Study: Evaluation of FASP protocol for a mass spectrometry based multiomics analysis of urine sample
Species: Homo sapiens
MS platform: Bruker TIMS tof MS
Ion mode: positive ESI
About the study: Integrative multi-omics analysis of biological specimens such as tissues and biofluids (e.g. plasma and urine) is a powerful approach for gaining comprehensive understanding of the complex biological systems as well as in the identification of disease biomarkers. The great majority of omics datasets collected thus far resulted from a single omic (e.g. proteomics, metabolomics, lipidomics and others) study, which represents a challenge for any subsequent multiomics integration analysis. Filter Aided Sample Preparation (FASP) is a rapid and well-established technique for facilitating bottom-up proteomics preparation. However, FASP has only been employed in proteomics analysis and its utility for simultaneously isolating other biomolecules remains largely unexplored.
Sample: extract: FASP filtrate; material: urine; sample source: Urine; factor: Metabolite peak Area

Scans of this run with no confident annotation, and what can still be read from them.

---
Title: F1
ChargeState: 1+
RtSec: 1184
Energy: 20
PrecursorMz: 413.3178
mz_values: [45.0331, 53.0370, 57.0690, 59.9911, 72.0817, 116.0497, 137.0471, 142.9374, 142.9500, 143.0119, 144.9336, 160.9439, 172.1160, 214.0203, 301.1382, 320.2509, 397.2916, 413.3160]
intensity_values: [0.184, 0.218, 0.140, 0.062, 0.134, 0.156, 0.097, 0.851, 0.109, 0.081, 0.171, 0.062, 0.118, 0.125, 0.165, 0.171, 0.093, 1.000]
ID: By mass alone: 72.0817 C4H10N+, 57.0690 C4H9+, 45.0331 C2H5O+. The spectrum may be mixed.

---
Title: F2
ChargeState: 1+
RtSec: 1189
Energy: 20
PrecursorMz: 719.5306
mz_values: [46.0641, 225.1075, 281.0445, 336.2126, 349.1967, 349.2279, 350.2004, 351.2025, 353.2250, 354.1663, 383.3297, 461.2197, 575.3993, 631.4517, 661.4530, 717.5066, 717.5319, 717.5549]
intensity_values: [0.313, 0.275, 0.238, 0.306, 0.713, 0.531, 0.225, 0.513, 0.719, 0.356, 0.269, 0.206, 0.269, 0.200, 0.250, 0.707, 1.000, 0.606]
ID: By mass alone: 46.0641 C2H8N+.

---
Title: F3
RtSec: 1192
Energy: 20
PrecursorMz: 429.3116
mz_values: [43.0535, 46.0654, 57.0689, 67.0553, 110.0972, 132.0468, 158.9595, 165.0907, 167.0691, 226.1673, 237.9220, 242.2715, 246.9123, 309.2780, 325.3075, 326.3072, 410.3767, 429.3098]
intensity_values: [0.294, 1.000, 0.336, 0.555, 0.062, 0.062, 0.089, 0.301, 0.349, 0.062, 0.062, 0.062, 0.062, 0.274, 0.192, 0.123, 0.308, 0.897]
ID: By mass alone: 110.0972 C7H12N+, 67.0553 C5H7+, 57.0689 C4H9+, 46.0654 C2H8N+, 43.0535 C3H7+. The spectrum may be mixed.

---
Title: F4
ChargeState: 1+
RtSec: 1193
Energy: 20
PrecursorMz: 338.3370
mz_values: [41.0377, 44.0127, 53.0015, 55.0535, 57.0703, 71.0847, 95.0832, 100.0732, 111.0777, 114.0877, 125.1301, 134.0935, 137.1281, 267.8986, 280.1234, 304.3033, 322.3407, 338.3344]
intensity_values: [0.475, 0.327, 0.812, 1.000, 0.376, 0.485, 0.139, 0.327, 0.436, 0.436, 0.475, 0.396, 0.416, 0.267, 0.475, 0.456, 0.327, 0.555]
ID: Formula candidates: C22H44NO+ 0.35. By mass alone: 125.1301 C9H17+, 71.0847 C5H11+, 57.0703 C4H9+, 55.0535 C4H7+, 41.0377 C3H5+.

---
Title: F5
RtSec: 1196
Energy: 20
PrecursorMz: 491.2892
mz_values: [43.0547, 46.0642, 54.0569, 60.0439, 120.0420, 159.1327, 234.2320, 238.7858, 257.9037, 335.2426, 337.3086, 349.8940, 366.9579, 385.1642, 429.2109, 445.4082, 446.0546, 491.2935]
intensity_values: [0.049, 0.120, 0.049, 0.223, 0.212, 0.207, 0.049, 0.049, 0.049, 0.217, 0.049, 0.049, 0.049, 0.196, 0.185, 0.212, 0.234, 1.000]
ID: By mass alone: 60.0439 C2H6NO+, 46.0642 C2H8N+, 43.0547 C3H7+.

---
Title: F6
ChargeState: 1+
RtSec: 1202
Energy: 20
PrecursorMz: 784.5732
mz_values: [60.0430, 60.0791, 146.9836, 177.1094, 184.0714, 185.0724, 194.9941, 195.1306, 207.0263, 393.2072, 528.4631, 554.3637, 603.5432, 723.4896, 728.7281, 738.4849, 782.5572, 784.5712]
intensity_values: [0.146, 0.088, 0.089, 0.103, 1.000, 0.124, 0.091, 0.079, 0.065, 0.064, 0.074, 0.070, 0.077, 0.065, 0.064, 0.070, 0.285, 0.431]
annotation: ["C2H6NO+", "C3H10N+", "C4H4O4P+", null, "C5H15NO4P+", null, null, null, null, null, null, null, null, null, null, null, null, null]
ID: Ion formula probably C44H83NO8P+.

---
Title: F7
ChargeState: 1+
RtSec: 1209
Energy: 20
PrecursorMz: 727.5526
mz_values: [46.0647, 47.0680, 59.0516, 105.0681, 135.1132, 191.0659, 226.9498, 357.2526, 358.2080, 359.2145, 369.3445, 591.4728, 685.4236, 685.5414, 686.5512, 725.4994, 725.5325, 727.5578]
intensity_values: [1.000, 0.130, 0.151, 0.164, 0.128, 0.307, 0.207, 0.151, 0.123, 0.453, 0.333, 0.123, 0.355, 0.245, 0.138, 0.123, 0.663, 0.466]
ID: Neutral losses: C2H2O to 685.5414. By mass alone: 46.0647 C2H8N+.

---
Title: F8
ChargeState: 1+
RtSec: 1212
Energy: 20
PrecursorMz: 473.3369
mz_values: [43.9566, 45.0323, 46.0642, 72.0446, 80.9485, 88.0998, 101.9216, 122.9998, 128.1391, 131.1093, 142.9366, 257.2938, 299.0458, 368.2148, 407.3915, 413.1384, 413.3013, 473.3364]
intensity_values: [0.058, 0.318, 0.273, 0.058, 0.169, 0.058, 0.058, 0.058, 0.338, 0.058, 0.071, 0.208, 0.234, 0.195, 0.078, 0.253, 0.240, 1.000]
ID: By mass alone: 72.0446 C3H6NO+, 46.0642 C2H8N+, 45.0323 C2H5O+.

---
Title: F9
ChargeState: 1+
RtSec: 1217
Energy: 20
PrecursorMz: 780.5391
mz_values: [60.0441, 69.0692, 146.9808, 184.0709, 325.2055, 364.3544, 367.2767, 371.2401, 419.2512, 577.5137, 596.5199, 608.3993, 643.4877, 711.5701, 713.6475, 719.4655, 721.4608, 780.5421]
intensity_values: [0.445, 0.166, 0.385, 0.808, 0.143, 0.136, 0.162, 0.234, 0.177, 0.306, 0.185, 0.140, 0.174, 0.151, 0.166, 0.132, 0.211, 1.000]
annotation: ["C2H6NO+", "C5H9+", "C2H5NaO4P+", null, null, null, null, null, null, null, null, "C32H60NNaO6P+", null, null, null, null, null, "precursor"]
ID: Ion formula C42H80NNaO8P+; adduct and structure open. Likely class: Glycerophospholipids. This scan alone may not settle the call.

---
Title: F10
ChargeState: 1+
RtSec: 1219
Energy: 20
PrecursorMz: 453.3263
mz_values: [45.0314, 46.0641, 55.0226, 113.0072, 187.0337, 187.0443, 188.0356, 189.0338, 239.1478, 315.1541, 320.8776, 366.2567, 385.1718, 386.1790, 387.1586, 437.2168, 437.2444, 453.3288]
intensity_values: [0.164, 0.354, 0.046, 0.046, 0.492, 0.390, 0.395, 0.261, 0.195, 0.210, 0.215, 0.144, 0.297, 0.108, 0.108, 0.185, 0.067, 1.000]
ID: By mass alone: 46.0641 C2H8N+, 45.0314 C2H5O+.

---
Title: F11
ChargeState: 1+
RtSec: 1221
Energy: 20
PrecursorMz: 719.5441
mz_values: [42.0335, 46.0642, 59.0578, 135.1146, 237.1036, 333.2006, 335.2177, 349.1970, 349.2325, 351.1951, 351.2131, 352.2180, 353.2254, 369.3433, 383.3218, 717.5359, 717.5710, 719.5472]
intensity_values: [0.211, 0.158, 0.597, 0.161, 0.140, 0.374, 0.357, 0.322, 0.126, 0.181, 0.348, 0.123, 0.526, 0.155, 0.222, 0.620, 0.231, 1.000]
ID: By mass alone: 46.0642 C2H8N+, 42.0335 C2H4N+.

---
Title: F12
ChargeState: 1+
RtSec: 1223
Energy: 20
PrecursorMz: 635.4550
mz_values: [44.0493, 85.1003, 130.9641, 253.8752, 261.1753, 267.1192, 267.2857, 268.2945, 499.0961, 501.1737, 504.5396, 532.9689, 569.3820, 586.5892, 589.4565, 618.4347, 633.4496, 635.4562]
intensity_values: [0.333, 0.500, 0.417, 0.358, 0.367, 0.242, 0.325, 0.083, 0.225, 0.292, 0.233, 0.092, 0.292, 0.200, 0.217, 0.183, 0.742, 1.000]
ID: By mass alone: 85.1003 C6H13+, 44.0493 C2H6N+.

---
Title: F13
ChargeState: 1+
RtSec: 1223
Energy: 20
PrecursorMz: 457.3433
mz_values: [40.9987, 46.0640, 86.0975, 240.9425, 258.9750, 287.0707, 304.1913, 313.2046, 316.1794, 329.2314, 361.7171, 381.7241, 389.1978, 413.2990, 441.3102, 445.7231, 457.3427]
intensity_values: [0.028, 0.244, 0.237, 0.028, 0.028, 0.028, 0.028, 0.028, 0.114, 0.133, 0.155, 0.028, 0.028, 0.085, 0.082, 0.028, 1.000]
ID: By mass alone: 86.0975 C5H12N+, 46.0640 C2H8N+.

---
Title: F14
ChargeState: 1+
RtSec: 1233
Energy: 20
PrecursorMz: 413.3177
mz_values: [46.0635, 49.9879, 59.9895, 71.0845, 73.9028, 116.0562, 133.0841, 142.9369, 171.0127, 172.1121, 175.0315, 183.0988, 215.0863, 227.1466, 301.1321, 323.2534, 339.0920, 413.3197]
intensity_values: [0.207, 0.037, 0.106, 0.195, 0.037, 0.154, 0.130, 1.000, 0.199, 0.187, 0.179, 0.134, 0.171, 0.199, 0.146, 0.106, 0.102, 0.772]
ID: By mass alone: 71.0845 C5H11+, 46.0635 C2H8N+. The spectrum may be mixed.

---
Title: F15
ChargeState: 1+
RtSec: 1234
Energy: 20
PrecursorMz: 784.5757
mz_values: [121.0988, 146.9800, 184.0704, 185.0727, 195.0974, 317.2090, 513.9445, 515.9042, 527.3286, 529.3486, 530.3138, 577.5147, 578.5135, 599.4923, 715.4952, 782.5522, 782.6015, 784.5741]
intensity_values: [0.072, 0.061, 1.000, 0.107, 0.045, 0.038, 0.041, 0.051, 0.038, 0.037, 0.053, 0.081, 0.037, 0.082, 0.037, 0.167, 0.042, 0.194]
annotation: ["C9H13+", null, "C5H15NO4P+", null, null, null, null, null, null, null, null, null, null, null, null, null, null, "precursor"]
ID: C44H83NO8P+; most likely C44H82NO8P as [M+H]+. No structure assigned.

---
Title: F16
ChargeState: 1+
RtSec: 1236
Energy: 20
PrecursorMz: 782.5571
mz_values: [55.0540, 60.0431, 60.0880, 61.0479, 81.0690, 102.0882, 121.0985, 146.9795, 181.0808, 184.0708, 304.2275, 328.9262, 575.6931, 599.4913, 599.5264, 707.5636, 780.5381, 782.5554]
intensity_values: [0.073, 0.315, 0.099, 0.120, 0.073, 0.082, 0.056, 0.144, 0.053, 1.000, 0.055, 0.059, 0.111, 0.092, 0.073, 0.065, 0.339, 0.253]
annotation: ["C4H7+", "C2H6NO+", null, null, "C6H9+", null, null, null, null, "C5H15NO4P+", "C19H30NO2+", null, null, null, null, null, null, null]
ID: A weak lead: PC 36:4, C44H80NO8P, [M+H]+.

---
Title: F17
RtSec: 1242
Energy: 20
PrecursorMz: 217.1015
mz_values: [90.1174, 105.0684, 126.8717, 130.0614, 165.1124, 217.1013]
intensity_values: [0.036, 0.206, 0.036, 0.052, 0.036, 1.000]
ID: Formula candidates: C17H13+ 0.10.

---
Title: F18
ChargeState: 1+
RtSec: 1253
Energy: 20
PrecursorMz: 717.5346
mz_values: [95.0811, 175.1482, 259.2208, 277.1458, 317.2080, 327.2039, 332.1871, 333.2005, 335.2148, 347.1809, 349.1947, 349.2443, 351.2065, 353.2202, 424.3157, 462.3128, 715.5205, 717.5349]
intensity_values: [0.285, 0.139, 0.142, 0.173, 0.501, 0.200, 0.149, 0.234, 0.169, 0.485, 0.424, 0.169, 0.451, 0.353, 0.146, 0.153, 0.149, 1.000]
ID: No annotation.

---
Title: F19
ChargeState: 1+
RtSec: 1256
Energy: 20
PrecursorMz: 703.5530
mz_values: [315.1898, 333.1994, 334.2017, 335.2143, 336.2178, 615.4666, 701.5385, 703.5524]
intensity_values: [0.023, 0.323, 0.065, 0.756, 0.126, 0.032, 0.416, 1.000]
annotation: [null, "C18H30NaO4+", null, "C18H32NaO4+", null, "C40H64NaO3+ loss of C5H12O", null, "precursor"]
ID: C45H76NaO4+; most likely C45H76O4 as [M+Na]+. No structure assigned. This scan alone may not settle the call.

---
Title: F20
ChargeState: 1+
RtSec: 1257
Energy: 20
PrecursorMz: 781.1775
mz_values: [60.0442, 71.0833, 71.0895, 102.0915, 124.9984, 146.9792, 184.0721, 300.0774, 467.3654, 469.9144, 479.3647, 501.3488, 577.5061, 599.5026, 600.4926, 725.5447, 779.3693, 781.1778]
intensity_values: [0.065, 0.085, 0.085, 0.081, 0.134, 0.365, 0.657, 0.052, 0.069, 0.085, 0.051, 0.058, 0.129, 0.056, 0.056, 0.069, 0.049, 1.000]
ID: By mass alone: 71.0833 C5H11+, 60.0442 C2H6NO+.

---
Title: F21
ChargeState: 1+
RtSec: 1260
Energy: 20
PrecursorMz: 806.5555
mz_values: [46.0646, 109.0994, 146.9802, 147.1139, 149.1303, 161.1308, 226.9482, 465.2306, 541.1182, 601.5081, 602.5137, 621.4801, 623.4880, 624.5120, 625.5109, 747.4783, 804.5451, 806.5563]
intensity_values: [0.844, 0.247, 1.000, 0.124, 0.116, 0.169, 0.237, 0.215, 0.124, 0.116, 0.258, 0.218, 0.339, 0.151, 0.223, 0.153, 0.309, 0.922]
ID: Neutral losses: C3H9N to 747.4783. By mass alone: 46.0646 C2H8N+.

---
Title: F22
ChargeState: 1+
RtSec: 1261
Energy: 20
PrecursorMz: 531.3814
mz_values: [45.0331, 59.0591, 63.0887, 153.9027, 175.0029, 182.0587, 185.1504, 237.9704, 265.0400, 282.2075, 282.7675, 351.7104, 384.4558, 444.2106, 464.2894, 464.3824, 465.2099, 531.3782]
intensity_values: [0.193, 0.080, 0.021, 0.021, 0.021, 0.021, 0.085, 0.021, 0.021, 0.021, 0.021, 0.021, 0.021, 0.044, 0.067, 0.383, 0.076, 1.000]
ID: By mass alone: 59.0591 C2H7N2+, 45.0331 C2H5O+.

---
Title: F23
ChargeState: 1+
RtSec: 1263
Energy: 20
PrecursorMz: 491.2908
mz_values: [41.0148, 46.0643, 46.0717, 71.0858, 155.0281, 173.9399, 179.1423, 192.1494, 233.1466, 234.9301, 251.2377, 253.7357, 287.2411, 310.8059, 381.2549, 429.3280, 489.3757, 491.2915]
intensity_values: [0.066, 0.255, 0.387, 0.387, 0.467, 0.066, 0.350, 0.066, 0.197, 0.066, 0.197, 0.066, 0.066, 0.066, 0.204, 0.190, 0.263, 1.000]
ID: By mass alone: 71.0858 C5H11+, 46.0643 C2H8N+.

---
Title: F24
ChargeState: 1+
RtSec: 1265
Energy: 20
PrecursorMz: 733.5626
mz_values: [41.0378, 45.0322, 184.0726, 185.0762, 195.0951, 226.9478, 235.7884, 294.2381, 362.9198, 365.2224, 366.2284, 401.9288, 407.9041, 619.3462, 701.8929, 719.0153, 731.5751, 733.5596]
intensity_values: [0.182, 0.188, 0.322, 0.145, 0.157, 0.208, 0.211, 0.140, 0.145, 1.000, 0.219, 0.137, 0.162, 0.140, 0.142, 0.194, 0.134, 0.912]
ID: By mass alone: 45.0322 C2H5O+, 41.0378 C3H5+.

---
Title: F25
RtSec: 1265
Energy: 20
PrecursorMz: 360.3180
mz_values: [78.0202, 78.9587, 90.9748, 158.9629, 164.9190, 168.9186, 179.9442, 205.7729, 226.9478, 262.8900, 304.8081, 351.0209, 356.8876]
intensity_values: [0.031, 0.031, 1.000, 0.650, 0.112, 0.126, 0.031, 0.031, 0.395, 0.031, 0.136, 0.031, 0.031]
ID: Ion formula probably C22H43NNaO+. This ion alone may not settle the call. Much of the strong signal is not assigned to this ion.
